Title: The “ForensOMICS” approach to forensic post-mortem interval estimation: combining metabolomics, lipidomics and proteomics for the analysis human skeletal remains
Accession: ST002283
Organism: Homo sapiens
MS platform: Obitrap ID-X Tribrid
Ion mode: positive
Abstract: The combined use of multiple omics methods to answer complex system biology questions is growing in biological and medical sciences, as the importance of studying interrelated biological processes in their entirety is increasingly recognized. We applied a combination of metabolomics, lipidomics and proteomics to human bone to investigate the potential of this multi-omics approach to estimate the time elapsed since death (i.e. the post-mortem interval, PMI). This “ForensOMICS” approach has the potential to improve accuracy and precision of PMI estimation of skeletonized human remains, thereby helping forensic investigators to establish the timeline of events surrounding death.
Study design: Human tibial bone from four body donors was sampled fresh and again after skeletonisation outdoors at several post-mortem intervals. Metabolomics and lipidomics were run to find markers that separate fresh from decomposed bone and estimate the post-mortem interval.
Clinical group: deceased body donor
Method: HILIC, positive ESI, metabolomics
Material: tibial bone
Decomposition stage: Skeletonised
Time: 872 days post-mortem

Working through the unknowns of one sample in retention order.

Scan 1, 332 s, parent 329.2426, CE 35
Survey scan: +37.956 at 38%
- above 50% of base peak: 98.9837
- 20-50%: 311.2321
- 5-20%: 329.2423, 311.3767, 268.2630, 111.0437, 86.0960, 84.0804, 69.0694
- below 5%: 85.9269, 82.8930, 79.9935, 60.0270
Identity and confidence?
Mass differences fit H2O to 311.2321. Formula: undetermined. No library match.

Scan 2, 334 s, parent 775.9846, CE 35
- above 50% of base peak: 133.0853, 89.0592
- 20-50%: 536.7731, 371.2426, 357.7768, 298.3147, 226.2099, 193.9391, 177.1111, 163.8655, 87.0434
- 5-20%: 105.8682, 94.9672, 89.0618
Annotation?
Formula: undetermined. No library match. The spectrum may be mixed.

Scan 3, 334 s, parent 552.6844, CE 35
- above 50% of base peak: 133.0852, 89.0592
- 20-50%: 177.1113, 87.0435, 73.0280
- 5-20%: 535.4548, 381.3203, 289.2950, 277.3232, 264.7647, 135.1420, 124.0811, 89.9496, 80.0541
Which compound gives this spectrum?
Formula: undetermined. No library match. The spectrum may be mixed.

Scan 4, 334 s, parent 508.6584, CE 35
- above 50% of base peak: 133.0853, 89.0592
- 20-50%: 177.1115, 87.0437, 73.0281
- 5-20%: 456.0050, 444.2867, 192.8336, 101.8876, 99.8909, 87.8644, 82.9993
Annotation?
Formula: undetermined. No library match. The spectrum may be mixed.

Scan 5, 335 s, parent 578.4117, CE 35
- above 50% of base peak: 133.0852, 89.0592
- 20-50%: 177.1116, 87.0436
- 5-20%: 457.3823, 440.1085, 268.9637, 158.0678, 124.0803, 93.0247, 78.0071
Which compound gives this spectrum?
Formula: undetermined. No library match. The spectrum may be mixed.

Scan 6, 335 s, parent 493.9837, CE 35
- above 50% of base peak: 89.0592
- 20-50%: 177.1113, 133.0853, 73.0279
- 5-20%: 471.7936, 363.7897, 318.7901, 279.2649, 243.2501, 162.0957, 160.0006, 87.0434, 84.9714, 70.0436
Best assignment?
Formula: undetermined. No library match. The spectrum may be mixed.

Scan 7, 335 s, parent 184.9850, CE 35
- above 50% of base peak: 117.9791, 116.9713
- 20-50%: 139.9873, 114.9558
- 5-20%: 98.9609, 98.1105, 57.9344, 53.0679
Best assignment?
Reads as inorganic or metal-containing ion. Estimated probability 0.80.

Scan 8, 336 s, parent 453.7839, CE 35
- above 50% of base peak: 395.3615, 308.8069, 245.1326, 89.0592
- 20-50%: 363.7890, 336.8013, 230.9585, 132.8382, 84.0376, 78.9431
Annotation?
Reads as inorganic or metal-containing ion. A better scan would help confirm this. Estimated probability 0.78. The spectrum may be mixed.

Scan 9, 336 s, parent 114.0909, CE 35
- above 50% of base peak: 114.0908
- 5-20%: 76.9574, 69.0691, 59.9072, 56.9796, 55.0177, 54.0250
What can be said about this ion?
Best ion formula, uncertain: C6H12NO+. The spectrum may be mixed.

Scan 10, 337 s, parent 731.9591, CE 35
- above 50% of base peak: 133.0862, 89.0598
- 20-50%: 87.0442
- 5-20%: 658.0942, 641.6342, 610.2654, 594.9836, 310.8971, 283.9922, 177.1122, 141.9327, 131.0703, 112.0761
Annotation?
Formula: undetermined. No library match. The spectrum may be mixed.

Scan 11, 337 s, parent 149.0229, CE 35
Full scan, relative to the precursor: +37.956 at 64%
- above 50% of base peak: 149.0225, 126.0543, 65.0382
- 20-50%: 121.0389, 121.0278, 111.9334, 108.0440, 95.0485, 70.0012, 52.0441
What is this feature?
Composition C8H5O3+; not identified further. Some main peaks are unassigned, so the spectrum may be mixed.

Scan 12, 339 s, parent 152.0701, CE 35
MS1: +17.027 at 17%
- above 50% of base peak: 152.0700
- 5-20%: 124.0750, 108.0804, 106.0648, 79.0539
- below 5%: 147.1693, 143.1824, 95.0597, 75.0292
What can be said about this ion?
Ion C8H10NO2+, likely [M+H]+ of C8H9NO2; structure open. Estimated probability 0.90.
Chance of each structure for C8H9NO2 [M+H]+: 5-ethenyl-4-prop-1-en-2-yl-3H-1,3-oxazol-2-one, C=Cc1oc(=O)[nH]c1C(=C)C, p=0.12; 3-Amino-5-methylbenzoic acid, Cc1cc(N)cc(C(=O)O)c1, p=0.06; 6-methyl-7,7a-dihydro-3H-1,3-benzoxazol-2-one, CC1=CC=C2NC(=O)OC2C1, p=0.04; not listed, p=0.78
Assigned peaks: 152.0700 C8H10NO2+ (precursor); 124.0750 C7H10NO+ (CO lost); 108.0804 C7H10N+ (CO2 lost); 106.0648 C7H8N+ (CH2O2 lost); 79.0539 C6H7+ (C2H3NO2 lost)

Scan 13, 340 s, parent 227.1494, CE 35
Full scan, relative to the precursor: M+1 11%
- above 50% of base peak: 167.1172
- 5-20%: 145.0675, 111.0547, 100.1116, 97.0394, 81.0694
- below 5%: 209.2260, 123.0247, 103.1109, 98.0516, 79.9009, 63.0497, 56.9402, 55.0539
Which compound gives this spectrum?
Best ion formula, uncertain: C10H19N4O2+. Estimated probability 0.83.
Assigned peaks: 167.1172 C9H15N2O+ (CH4N2O lost); 111.0547 C5H7N2O+; 100.1116 C6H14N+; 97.0394 C4H5N2O+; 81.0694 C6H9+

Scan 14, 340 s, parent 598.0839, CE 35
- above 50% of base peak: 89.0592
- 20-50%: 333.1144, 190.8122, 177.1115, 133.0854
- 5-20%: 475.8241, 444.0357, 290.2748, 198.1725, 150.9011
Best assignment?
Tentative formulas, best first: C18H25NNaO20+, score 0.16. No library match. The spectrum may be mixed.

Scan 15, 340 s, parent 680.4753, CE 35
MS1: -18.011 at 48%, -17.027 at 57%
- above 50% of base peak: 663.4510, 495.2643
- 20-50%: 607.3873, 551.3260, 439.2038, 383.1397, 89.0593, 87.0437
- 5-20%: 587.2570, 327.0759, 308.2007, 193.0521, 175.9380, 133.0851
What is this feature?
Ion C42H67NO4P+, likely [M+NH4]+ of C42H63O4P; structure open. Estimated probability 0.84.
Chance of each structure for C42H63O4P [M+NH4]+: Tris(2,4-di-tert-butylphenyl)phosphate, CC(C)(C)c1ccc(OP(=O)(Oc2ccc(C(C)(C)C)cc2C(C)(C)C)Oc2ccc(C(C)(C)C)cc2C(C)(C)C)c(C(C)(C)C)c1, p=0.30; not listed, p=0.70
Assigned peaks: 663.4510 C42H64O4P+ (NH3 lost); 607.3873 C38H56O4P+ (C4H11N lost); 551.3260 C34H48O4P+; 495.2643 C30H40O4P+; 383.1397 C22H24O4P+; 327.0759 C18H16O4P+; 193.0521 C13H7NO+•
